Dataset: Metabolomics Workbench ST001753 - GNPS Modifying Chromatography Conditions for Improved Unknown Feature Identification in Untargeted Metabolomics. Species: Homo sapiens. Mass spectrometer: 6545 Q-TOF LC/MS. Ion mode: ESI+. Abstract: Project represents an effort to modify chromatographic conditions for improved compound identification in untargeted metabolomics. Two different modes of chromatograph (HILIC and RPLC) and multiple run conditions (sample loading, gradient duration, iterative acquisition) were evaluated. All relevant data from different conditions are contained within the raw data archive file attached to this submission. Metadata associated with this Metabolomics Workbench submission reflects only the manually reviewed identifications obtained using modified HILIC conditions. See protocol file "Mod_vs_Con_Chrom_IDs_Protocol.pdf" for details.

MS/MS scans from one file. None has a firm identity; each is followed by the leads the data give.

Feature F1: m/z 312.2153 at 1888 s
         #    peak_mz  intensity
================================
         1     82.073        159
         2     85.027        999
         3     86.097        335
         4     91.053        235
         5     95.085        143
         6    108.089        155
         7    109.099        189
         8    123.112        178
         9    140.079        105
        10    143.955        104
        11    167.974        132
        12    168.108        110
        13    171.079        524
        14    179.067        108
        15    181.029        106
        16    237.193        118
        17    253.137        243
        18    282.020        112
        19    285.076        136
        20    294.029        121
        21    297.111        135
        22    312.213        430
Tentative composition C17H30NO4+. Some main peaks are unassigned, so the spectrum may be mixed.

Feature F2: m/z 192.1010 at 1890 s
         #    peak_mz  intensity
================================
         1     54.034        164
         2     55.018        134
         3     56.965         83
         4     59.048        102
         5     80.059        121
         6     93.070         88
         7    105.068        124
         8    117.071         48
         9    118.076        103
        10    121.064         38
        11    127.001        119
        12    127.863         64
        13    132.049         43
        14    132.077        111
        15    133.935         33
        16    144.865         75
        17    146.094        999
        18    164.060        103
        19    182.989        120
Tentative composition C11H14NO2+.

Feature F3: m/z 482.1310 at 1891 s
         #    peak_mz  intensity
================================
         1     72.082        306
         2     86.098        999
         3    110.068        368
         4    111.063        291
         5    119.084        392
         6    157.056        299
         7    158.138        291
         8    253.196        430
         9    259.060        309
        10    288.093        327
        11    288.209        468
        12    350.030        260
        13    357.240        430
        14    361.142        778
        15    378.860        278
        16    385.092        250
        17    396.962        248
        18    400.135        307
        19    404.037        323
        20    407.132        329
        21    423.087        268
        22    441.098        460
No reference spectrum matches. No confident formula.

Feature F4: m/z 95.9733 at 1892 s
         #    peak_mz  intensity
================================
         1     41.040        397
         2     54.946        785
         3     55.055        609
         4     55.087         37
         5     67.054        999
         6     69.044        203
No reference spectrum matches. No confident formula.

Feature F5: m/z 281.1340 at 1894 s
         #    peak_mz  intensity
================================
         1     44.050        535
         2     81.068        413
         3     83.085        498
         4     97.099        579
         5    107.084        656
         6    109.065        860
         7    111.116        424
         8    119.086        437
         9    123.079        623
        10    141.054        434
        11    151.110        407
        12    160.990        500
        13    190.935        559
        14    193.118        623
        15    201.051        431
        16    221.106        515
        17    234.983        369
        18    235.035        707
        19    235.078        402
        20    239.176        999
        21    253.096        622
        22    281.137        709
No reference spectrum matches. No confident formula. Low-mass fragments fit 119.086 C9H11+, 111.116 C8H15+, 83.085 C6H11+, 44.050 C2H6N+.

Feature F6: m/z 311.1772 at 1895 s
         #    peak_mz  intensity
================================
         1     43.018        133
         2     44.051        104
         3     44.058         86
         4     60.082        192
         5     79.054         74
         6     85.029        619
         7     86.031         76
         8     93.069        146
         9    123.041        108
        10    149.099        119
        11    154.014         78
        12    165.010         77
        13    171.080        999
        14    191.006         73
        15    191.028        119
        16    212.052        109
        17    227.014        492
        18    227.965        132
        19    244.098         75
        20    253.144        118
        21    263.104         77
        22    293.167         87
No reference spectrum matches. No confident formula. Low-mass fragments fit 85.029 C4H5O2+, 79.054 C6H7+, 60.082 C3H10N+, 43.018 C2H3O+.

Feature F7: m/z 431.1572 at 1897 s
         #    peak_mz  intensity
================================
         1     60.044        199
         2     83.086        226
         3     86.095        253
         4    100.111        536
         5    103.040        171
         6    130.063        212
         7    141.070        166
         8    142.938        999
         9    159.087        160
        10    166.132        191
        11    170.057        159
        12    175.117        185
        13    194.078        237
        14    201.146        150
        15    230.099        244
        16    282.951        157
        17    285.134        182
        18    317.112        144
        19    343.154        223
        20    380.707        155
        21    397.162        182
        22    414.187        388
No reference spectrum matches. No confident formula. Low-mass fragments fit 141.070 C11H9+, 100.111 C6H14N+, 86.095 C5H12N+, 83.086 C6H11+, 60.044 C2H6NO+.

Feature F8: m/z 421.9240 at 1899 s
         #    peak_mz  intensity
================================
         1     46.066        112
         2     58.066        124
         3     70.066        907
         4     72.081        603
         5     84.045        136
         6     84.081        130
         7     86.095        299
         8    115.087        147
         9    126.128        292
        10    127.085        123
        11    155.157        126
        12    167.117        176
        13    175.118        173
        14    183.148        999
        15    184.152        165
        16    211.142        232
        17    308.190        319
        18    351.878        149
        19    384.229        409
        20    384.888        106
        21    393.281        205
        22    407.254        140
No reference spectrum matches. No confident formula. Low-mass fragments fit 126.128 C8H16N+, 115.087 C5H11N2O+, 86.095 C5H12N+, 84.081 C5H10N+, 84.045 C4H6NO+, 72.081 C4H10N+, 70.066 C4H8N+, 58.066 C3H8N+, 46.066 C2H8N+.

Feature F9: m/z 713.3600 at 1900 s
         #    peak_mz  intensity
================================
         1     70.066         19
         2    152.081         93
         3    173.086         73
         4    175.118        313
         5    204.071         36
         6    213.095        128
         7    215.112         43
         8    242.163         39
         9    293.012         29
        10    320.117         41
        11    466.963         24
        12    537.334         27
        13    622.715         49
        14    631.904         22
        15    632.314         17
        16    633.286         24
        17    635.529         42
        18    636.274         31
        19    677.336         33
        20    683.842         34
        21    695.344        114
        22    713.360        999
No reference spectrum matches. No confident formula. Losses from the precursor: 2 H2O to 677.336. Low-mass fragments fit 70.066 C4H8N+.

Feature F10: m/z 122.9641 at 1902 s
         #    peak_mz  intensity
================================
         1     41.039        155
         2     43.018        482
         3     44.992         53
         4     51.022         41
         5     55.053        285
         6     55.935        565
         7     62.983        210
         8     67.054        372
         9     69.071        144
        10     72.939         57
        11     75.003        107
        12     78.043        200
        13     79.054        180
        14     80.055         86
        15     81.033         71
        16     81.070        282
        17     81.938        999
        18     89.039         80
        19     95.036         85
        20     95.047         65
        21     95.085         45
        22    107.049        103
Likely iron adduct ion: FeC3H3N2+. Estimated probability 0.94.

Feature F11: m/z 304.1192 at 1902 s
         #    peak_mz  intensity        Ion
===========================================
         1     67.053        270    C5H7+
         2    103.055        138    C8H7+
         3    123.042        154
         4    130.063        172
         5    135.888        147
         6    136.075        248 C8H10NO+
         7    137.077        165
         8    138.091        313 C8H12NO+
         9    161.057        158
        10    162.090        238 C10H12NO+
        11    162.984        179
        12    196.077        168
        13    202.082        339
        14    213.105        164
        15    224.992        235
        16    230.111        141
        17    244.098        143 C14H14NO3+ (loss of C2H4O2)
        18    255.939        184
        19    258.111        999 C15H16NO3+ (loss of CH2O2)
        20    259.109        153
        21    286.076        142
        22    286.109        349 C16H16NO4+ (loss of H2O)
Tentative composition C16H18NO5+. Estimated probability 0.59.

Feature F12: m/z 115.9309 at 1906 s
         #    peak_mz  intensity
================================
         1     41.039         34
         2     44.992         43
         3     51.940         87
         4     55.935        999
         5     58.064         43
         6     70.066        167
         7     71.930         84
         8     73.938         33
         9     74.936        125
Reads as inorganic or metal-containing ion. Estimated probability 0.80.

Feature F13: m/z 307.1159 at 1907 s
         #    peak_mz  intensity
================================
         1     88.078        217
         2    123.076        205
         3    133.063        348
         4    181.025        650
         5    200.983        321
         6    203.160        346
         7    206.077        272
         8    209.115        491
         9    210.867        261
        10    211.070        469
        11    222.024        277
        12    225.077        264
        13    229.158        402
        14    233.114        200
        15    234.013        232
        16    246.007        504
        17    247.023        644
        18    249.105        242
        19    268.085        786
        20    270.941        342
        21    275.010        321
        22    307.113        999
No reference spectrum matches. No confident formula. Losses from the precursor: C2H2O3 to 233.114.

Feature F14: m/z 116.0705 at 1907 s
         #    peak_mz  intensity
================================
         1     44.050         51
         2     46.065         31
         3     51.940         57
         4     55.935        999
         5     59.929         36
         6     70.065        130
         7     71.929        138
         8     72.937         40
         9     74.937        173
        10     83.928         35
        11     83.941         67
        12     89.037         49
Composition C5H10NO2+; not identified further. Some main peaks are unassigned, so the spectrum may be mixed.

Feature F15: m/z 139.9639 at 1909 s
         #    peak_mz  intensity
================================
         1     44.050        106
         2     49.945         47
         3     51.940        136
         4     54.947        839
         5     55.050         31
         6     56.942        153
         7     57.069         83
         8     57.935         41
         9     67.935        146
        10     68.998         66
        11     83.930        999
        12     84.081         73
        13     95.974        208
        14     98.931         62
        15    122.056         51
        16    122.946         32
Reads as inorganic or metal-containing ion. Estimated probability 0.80.

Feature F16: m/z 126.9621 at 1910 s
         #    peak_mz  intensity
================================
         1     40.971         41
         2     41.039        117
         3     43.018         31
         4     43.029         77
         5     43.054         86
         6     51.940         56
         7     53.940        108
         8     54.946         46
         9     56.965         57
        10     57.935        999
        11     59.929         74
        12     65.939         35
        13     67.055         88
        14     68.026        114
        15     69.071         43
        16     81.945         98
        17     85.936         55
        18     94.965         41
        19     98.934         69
Reads as inorganic or metal-containing ion. This scan alone may not settle the call. Estimated probability 0.77.

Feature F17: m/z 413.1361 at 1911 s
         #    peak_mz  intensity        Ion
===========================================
         1     87.098        197
         2     96.086        109
         3    100.082        106
         4    104.106        128
         5    121.065        121   C8H9O+
         6    123.040        270 C2H7N2O4+
         7    135.113        264
         8    136.063        122 C7H8N2O+•
         9    158.089        129
        10    159.115        131
        11    166.061        235 C9H10O3+•
        12    175.121        107
        13    192.079        999 C11H12O3+•
        14    197.077        193 C5H13N2O6+
        15    220.075        610 C15H10NO+
        16    229.129        153
        17    237.099        649 C12H15NO4+•
        18    282.146        232
        19    304.891        202
        20    312.032        141
        21    332.989        200
        22    366.840        117
Tentatively carbamazepine N-glucuronide, O=C(O)C1OC(NC(=O)N2c3ccccc3C=Cc3ccccc32)C(O)C(O)C1O (C21H20N2O7, [M+H]+). Estimated probability 0.69.
Candidates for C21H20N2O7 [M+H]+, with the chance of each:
  carbamazepine N-glucuronide, O=C(O)C1OC(NC(=O)N2c3ccccc3C=Cc3ccccc32)C(O)C(O)C1O (69%)
  other (31%)

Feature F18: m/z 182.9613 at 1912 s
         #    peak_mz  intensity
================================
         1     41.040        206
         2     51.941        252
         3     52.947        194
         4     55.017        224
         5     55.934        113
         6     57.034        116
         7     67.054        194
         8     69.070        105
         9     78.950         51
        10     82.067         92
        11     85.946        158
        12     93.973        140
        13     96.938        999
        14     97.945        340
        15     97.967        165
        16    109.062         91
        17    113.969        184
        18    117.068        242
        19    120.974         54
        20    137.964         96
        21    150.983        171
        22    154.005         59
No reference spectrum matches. No confident formula.

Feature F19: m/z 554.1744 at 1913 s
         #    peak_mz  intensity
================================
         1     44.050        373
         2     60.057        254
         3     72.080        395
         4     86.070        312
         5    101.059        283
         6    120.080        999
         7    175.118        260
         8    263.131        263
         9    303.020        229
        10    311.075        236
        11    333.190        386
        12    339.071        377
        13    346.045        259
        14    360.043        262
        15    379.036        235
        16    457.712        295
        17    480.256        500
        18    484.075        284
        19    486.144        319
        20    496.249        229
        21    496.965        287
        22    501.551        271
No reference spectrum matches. No confident formula. Low-mass fragments fit 72.080 C4H10N+, 44.050 C2H6N+.

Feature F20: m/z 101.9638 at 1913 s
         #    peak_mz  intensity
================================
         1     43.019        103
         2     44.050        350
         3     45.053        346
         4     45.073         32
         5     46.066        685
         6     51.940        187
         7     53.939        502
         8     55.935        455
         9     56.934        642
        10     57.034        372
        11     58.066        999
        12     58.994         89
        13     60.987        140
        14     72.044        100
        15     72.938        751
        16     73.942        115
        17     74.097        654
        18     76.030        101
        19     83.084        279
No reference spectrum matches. No confident formula.

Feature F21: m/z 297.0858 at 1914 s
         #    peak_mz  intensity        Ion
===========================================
         1     52.947         53
         2     55.054         52    C4H7+
         3     67.017         47   C4H3O+
         4     87.026         46
         5     89.039         50    C7H5+
         6     93.068         51
         7    109.064         53
         8    111.078         55
         9    144.081         59 C10H10N+
        10    159.113         46
        11    181.967         52
        12    198.109         48
        13    206.083        405 C14H10N2+•
        14    207.088        293
        15    225.090         56 C15H13O2+ (loss of CN2O2)
        16    231.987         60
        17    233.069        480 C15H9N2O+ (loss of CH2O2 + H2O)
        18    251.081        999 C15H11N2O2+ (loss of CH2O2)
        19    253.091        130
        20    279.068         56
        21    279.097         51
        22    282.123         92
Tentative composition C16H13N2O4+. Estimated probability 0.54.

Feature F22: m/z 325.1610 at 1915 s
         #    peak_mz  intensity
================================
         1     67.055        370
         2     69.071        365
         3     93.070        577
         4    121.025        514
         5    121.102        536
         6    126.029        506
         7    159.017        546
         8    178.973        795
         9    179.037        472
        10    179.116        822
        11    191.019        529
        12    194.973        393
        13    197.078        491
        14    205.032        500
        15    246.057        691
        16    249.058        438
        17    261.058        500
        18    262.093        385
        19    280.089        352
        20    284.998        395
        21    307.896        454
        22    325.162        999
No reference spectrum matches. No confident formula. Low-mass fragments fit 121.102 C9H13+, 93.070 C7H9+, 69.071 C5H9+, 67.055 C5H7+.
